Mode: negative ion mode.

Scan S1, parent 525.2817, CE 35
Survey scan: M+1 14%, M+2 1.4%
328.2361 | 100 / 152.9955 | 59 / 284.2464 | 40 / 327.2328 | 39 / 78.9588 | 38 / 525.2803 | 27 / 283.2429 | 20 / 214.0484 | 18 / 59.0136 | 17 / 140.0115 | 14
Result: The ion is C27H43NO7P-. Likely class: Glycerophospholipids. What was isolated is the M+1 isotope of that ion. Retention time: 10.8 min.

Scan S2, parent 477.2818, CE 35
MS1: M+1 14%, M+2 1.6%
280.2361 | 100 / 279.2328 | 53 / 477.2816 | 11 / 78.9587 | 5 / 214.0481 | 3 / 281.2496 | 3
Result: The ion is C23H43NO7P-. What was isolated is the M+1 isotope of that ion. Retention time: 10.8 min.

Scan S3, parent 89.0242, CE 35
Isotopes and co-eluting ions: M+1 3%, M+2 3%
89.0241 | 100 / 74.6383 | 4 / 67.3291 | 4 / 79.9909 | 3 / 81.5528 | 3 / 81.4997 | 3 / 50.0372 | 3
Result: Best ion formula, uncertain: C3H5O3-. A better scan would help confirm this. Retention time: 10.8 min.

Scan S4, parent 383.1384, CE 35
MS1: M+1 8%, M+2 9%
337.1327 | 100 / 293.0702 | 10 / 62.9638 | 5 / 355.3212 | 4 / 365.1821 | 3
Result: Candidate ion formulas, none certain: C15H27O9S- 0.27; C15H29O7P2- 0.17. Neutral losses: CH2O2 to 337.1327. Retention time: 10.8 min.

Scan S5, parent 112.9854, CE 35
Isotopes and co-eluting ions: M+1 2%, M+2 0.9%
68.9954 | 100 (CF3- (loss of CO2)) / 84.9906 | 4 (CF3O- (loss of CO))
Result: Likely Trifluoroacetic acid, O=C(O)C(F)(F)F (C2HF3O2, [M-H]-). Likely class: Carboxylic acids and derivatives. Retention time: 10.8 min.
Candidates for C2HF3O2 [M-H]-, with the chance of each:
0.81 Trifluoroacetic acid, O=C(O)C(F)(F)F
0.19 something else

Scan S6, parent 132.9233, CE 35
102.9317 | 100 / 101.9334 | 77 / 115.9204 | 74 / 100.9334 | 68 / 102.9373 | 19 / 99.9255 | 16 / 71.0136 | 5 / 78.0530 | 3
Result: Reads as inorganic or metal-containing ion. Retention time: 10.8 min.

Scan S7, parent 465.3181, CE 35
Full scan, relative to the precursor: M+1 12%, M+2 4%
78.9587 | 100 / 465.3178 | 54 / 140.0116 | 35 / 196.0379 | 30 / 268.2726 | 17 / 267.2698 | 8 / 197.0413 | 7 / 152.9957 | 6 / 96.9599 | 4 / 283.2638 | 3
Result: A weak lead: LPE O-18:1, C23H48NO6P, [M-H]-. What was isolated is the M+1 isotope of that ion. Retention time: 10.8 min.

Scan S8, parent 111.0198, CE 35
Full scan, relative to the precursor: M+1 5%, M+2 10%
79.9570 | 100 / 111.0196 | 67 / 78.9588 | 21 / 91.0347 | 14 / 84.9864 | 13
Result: Reads as inorganic or metal-containing ion. Retention time: 10.8 min.

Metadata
Organism or sample type: Homo sapiens
Instrument: Thermo Fusion Tribrid Orbitrap
Clinical group: ulcerative colitis
Treatment: after FMT-AID
Material: colon biopsy
Sample: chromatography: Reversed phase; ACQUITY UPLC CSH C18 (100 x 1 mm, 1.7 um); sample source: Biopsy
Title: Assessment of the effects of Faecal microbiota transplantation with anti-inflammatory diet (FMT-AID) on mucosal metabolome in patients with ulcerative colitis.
